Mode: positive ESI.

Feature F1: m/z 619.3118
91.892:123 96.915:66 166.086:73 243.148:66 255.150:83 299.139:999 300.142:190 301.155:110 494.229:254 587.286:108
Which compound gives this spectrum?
Losses from the precursor: CH4O to 587.286. Observed at 239 s.

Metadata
Source: Homo sapiens
Mass spectrometer: Q Exactive
Study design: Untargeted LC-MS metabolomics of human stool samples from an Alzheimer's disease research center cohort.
Material: stool
Title: U19 Stanford ADRC Samples
